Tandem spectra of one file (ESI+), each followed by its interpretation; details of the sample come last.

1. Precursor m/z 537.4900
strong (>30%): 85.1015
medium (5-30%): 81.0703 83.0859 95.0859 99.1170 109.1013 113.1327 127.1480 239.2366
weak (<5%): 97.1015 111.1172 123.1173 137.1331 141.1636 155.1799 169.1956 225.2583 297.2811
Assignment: Small ions: 127.1480 C9H19+, 113.1327 C8H17+, 109.1013 C8H13+, 99.1170 C7H15+, 95.0859 C7H11+, 85.1015 C6H13+, 83.0859 C6H11+, 81.0703 C6H9+. The spectrum may be mixed. RT 17.8 min. Collision energy 25.

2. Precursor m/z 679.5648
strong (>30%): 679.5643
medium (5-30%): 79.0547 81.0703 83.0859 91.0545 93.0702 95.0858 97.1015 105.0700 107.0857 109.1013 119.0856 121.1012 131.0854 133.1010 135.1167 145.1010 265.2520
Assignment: Likely formula C45H76O5 ([M+H-H2O]+, ion C45H75O4+). Confidence 0.80. RT 17.8 min. Collision energy 25.
Peaks: 679.5643 precursor | 265.2520 C18H33O+ | 145.1010 C11H13+ | 135.1167 C10H15+ | 133.1010 C10H13+ | 131.0854 C10H11+ | 121.1012 C9H13+ | 119.0856 C9H11+ | 109.1013 C8H13+ | 107.0857 C8H11+ | 105.0700 C8H9+ | 97.1015 C7H13+ | 95.0858 C7H11+ | 93.0702 C7H9+ | 91.0545 C7H7+ | 83.0859 C6H11+ | 81.0703 C6H9+ | 79.0547 C6H7+

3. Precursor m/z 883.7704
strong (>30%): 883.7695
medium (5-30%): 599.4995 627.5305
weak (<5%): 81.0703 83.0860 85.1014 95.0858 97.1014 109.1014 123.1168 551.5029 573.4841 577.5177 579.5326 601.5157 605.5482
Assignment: The ion is C55H104NaO6+. Class: Glycerolipids. Confidence 0.98. RT 17.9 min. Collision energy 25.
Peaks: 883.7695 precursor | 605.5482 C37H74NaO4+ | 601.5157 C37H70NaO4+ | 599.4995 C37H68NaO4+ | 579.5326 C35H72NaO4+ | 573.4841 C35H66NaO4+ | 123.1168 C9H15+ | 109.1014 C8H13+ | 97.1014 C7H13+ | 95.0858 C7H11+ | 85.1014 C6H13+ | 83.0860 C6H11+ | 81.0703 C6H9+

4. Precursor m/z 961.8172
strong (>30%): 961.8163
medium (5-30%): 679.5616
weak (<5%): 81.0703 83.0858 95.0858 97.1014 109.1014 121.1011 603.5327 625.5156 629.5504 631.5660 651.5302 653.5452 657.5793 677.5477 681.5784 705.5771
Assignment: The ion is C61H110NaO6+. Class: Glycerolipids. This ion alone may not settle the call. Confidence 0.95. RT 17.9 min. Collision energy 25.
Peaks: 961.8163 precursor | 681.5784 C43H78NaO4+ | 677.5477 C43H74NaO4+ | 657.5793 C41H78NaO4+ | 629.5504 C41H73O4+ | 625.5156 C39H70NaO4+ | 603.5327 C37H72NaO4+ | 121.1011 C9H13+ | 109.1014 C8H13+ | 97.1014 C7H13+ | 95.0858 C7H11+ | 83.0858 C6H11+ | 81.0703 C6H9+

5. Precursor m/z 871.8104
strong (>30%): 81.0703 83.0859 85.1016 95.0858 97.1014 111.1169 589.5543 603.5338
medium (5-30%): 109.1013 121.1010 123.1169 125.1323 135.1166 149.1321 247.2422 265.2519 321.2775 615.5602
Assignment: Small ions: 149.1321 C11H17+, 135.1166 C10H15+, 125.1323 C9H17+, 123.1169 C9H15+, 121.1010 C9H13+, 111.1169 C8H15+, 109.1013 C8H13+, 97.1014 C7H13+, 95.0858 C7H11+, 85.1016 C6H13+, 83.0859 C6H11+, 81.0703 C6H9+. RT 18.0 min. Collision energy 25.

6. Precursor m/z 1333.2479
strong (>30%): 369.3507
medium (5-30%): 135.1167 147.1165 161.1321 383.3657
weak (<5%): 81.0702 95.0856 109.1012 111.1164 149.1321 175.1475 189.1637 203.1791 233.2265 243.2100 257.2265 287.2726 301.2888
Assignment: Small ions: 161.1321 C12H17+, 147.1165 C11H15+, 135.1167 C10H15+. RT 18.0 min. Collision energy 25.

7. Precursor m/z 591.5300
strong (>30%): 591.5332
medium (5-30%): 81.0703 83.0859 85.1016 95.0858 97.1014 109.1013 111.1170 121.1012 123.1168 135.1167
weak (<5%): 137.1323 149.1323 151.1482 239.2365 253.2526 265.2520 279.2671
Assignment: Small ions: 151.1482 C11H19+, 149.1323 C11H17+, 137.1323 C10H17+, 135.1167 C10H15+, 123.1168 C9H15+, 121.1012 C9H13+, 111.1170 C8H15+, 109.1013 C8H13+, 97.1014 C7H13+, 95.0858 C7H11+, 85.1016 C6H13+, 83.0859 C6H11+, 81.0703 C6H9+. Formula candidates: C33H71N2O6+ (score 0.12, explains 94%). RT 17.7 min. Collision energy 25.

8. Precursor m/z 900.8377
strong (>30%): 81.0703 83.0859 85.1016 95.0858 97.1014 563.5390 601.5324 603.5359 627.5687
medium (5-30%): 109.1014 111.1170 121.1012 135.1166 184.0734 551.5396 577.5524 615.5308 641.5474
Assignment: Ion formula probably C58H110NO5+. This ion alone may not settle the call. Confidence 0.76. RT 17.9 min. Collision energy 25.
Peaks: 603.5359 C39H71O4+ | 563.5390 C37H71O3+ | 551.5396 C36H71O3+ | 184.0734 C9H12O4+• | 135.1166 C10H15+ | 121.1012 C9H13+ | 111.1170 C8H15+ | 109.1014 C8H13+ | 97.1014 C7H13+ | 95.0858 C7H11+ | 85.1016 C6H13+ | 83.0859 C6H11+ | 81.0703 C6H9+

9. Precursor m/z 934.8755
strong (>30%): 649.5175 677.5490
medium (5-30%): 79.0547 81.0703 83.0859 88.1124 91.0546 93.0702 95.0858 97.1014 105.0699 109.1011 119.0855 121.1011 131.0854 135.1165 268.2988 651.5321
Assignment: Small ions: 135.1165 C10H15+, 131.0854 C10H11+, 121.1011 C9H13+, 119.0855 C9H11+, 109.1011 C8H13+, 105.0699 C8H9+, 97.1014 C7H13+, 95.0858 C7H11+, 93.0702 C7H9+, 91.0546 C7H7+, 88.1124 C5H14N+, 83.0859 C6H11+, 81.0703 C6H9+, 79.0547 C6H7+. The spectrum may be mixed. RT 17.7 min. Collision energy 25.

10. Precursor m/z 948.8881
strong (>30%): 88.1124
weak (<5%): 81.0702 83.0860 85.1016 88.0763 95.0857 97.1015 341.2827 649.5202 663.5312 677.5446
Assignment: Ion formula probably C60H116NO6+. The selected precursor is its M+2 isotope peak. Confidence 0.79. RT 17.9 min. Collision energy 25.

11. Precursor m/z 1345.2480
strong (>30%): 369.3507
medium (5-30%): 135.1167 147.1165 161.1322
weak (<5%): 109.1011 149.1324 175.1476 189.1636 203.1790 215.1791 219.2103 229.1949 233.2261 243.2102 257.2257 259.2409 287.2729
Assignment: Small ions: 161.1322 C12H17+, 147.1165 C11H15+, 135.1167 C10H15+. RT 17.8 min. Collision energy 25.

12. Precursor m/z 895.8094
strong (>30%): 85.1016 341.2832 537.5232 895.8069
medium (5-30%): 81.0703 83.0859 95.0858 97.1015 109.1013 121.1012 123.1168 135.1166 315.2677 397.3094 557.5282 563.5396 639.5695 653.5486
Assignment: Ion formula probably C59H107O5+. RT 17.9 min. Collision energy 25.
Peaks: 895.8069 precursor | 653.5486 C43H73O4+ | 639.5695 C43H75O3+ | 563.5396 C37H71O3+ | 557.5282 C38H69O2+ | 537.5232 C35H69O3+ | 397.3094 C27H41O2+ | 341.2832 C24H37O+ | 315.2677 C22H35O+ | 135.1166 C10H15+ | 123.1168 C9H15+ | 121.1012 C9H13+ | 109.1013 C8H13+ | 97.1015 C7H13+ | 95.0858 C7H11+ | 85.1016 C6H13+ | 83.0859 C6H11+ | 81.0703 C6H9+

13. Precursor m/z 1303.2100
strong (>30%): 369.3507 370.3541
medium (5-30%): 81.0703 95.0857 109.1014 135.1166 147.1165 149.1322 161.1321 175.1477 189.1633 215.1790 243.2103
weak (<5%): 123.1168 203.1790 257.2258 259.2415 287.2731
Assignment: Small ions: 161.1321 C12H17+, 149.1322 C11H17+, 147.1165 C11H15+, 135.1166 C10H15+, 109.1014 C8H13+, 95.0857 C7H11+, 81.0703 C6H9+. RT 17.8 min. Collision energy 25.

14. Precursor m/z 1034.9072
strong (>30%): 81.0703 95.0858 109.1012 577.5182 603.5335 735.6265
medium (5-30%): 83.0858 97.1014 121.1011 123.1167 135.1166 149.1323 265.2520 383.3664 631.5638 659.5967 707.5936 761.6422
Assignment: The ion is C67H120NO6+. Class: Glycerolipids. Confidence 0.94. RT 17.9 min. Collision energy 25.
Peaks: 761.6422 C51H85O4+ | 659.5967 C43H79O4+ | 603.5335 C39H71O4+ | 577.5182 C37H69O4+ | 383.3664 C28H47+ | 265.2520 C18H33O+ | 149.1323 C11H17+ | 135.1166 C10H15+ | 123.1167 C9H15+ | 121.1011 C9H13+ | 109.1012 C8H13+ | 97.1014 C7H13+ | 95.0858 C7H11+ | 83.0858 C6H11+ | 81.0703 C6H9+

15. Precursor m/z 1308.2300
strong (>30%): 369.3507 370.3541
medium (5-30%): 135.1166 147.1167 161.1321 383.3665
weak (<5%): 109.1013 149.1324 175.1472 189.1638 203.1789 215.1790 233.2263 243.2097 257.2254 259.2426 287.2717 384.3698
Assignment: Small ions: 161.1321 C12H17+, 147.1167 C11H15+, 135.1166 C10H15+. RT 18.0 min. Collision energy 25.

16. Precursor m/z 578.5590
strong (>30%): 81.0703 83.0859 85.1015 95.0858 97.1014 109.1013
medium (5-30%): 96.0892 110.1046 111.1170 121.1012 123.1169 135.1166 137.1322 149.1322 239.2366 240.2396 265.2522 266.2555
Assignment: Small ions: 149.1322 C11H17+, 137.1322 C10H17+, 135.1166 C10H15+, 123.1169 C9H15+, 121.1012 C9H13+, 111.1170 C8H15+, 109.1013 C8H13+, 97.1014 C7H13+, 95.0858 C7H11+, 85.1015 C6H13+, 83.0859 C6H11+, 81.0703 C6H9+. The spectrum may be mixed. RT 17.9 min. Collision energy 25.

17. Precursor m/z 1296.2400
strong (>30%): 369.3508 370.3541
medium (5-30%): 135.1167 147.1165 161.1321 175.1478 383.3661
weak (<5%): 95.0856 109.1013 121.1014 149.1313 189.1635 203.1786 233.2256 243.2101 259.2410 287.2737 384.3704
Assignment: Small ions: 161.1321 C12H17+, 147.1165 C11H15+, 135.1167 C10H15+. RT 18.0 min. Collision energy 25.

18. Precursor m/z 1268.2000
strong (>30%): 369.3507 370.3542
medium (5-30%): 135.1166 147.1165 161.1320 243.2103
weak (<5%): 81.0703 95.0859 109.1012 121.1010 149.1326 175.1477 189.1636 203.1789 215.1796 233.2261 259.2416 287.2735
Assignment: Small ions: 147.1165 C11H15+, 135.1166 C10H15+. RT 17.9 min. Collision energy 25.

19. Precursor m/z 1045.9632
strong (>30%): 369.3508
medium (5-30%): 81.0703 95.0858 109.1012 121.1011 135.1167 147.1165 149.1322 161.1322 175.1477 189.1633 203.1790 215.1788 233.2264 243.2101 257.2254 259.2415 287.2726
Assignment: Small ions: 161.1322 C12H17+, 149.1322 C11H17+, 147.1165 C11H15+, 135.1167 C10H15+, 121.1011 C9H13+, 109.1012 C8H13+, 95.0858 C7H11+, 81.0703 C6H9+. RT 17.9 min. Collision energy 25.

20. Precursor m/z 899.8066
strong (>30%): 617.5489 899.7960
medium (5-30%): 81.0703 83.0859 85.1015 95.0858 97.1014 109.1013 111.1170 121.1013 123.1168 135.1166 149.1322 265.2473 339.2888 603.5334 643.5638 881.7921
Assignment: Ion formula probably C58H107O6+. RT 17.8 min. Collision energy 25.
Peaks: 899.7960 precursor | 617.5489 C40H73O4+ | 603.5334 C39H71O4+ | 339.2888 C21H39O3+ | 149.1322 C11H17+ | 135.1166 C10H15+ | 123.1168 C9H15+ | 121.1013 C9H13+ | 111.1170 C8H15+ | 109.1013 C8H13+ | 97.1014 C7H13+ | 95.0858 C7H11+ | 85.1015 C6H13+ | 83.0859 C6H11+ | 81.0703 C6H9+

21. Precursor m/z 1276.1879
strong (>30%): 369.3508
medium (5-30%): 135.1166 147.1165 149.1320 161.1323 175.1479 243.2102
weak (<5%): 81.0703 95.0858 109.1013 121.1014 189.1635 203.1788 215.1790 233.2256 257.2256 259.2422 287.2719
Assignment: Small ions: 161.1323 C12H17+, 149.1320 C11H17+, 147.1165 C11H15+, 135.1166 C10H15+. RT 17.9 min. Collision energy 25.

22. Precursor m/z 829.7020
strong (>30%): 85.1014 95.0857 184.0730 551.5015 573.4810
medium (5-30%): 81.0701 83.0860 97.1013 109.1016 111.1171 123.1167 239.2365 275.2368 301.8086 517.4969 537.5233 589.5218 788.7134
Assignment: Small ions: 123.1167 C9H15+, 111.1171 C8H15+, 109.1016 C8H13+, 97.1013 C7H13+, 95.0857 C7H11+, 85.1014 C6H13+, 83.0860 C6H11+, 81.0701 C6H9+. RT 17.8 min. Collision energy 25.

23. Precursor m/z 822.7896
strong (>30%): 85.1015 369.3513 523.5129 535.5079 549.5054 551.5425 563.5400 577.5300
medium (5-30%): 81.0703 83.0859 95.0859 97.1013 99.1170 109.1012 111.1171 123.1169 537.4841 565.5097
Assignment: Ion formula probably C52H104NO5+. RT 17.8 min. Collision energy 25.
Peaks: 563.5400 C37H71O3+ | 535.5079 C35H67O3+ | 369.3513 C27H45+ | 123.1169 C9H15+ | 111.1171 C8H15+ | 109.1012 C8H13+ | 99.1170 C7H15+ | 97.1013 C7H13+ | 95.0859 C7H11+ | 85.1015 C6H13+ | 83.0859 C6H11+ | 81.0703 C6H9+

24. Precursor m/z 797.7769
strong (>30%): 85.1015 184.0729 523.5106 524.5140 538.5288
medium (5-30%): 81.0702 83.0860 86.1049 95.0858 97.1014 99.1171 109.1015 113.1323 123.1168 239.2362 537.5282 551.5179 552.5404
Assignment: Small ions: 123.1168 C9H15+, 113.1323 C8H17+, 109.1015 C8H13+, 99.1171 C7H15+, 97.1014 C7H13+, 95.0858 C7H11+, 85.1015 C6H13+, 83.0860 C6H11+, 81.0702 C6H9+. RT 17.9 min. Collision energy 25.

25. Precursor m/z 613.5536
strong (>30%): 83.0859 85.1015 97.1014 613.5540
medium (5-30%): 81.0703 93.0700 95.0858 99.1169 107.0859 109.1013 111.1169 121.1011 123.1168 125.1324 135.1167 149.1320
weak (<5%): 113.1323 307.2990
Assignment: Ion formula probably C41H73O3+. RT 17.8 min. Collision energy 25.
Peaks: 613.5540 precursor | 307.2990 C21H39O+ | 149.1320 C11H17+ | 135.1167 C10H15+ | 125.1324 C9H17+ | 123.1168 C9H15+ | 121.1011 C9H13+ | 113.1323 C8H17+ | 111.1169 C8H15+ | 109.1013 C8H13+ | 107.0859 C8H11+ | 99.1169 C7H15+ | 97.1014 C7H13+ | 95.0858 C7H11+ | 93.0700 C7H9+ | 85.1015 C6H13+ | 83.0859 C6H11+ | 81.0703 C6H9+

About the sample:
Sample origin: Homo sapiens
Instrument: ABI Sciex 6600 TripleTOF
Material: Cultured cells
Strain: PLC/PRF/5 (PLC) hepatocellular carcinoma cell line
Genotype: circLARP2 knockout
Run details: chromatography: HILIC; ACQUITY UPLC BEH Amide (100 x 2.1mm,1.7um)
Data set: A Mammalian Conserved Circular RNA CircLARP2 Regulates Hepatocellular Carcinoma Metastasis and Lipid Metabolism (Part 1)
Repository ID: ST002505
